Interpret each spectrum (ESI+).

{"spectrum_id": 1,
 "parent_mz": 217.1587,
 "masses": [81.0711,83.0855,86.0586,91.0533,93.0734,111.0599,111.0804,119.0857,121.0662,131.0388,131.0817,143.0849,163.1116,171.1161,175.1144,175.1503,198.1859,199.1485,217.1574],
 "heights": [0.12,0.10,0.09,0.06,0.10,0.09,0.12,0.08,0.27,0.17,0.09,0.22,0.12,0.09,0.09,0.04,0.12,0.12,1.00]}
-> The ion is C15H21O+. It comes off at 3.2 min.

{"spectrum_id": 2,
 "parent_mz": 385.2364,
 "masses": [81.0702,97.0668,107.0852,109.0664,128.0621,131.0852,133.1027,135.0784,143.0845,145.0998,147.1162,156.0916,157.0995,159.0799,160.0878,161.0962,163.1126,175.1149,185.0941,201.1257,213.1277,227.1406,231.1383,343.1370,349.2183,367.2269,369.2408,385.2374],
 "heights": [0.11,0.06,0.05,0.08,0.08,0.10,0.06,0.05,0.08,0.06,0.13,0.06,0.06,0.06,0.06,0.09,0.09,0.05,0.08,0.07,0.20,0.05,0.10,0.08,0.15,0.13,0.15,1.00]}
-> The ion is C24H33O4+. It comes off at 3.3 min.

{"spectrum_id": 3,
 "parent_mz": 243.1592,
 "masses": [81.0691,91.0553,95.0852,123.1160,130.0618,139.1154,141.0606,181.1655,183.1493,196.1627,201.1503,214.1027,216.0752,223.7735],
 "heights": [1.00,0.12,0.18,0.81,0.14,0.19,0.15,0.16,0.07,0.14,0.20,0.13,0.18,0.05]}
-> Ion formula probably C13H23O4+. (p = 0.66). It comes off at 3.3 min.
Peak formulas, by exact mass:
  m/z 81.0691 C6H9+ (C7H14O4 lost)
  m/z 95.0852 C7H11+ (C6H12O4 lost)
  m/z 123.1160 C9H15+ (C4H8O4 lost)

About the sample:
Organism or sample type: Homo sapiens
MS platform: maXis
Preparation in this study: Swab heads extracted with 90% ethanol, sonicated, dried and resuspended; RP-HPLC (Kinetex C18) with Bruker Impact HD qTOF, positive ESI, data-dependent MS/MS, 13 min gradient.
Material: feces (swab extract)
Method: RP C18 LC-MS/MS positive, maXis qTOF
Extract: 90% ethanol
Study: AMG 500 antibiotics 09222016
Accession: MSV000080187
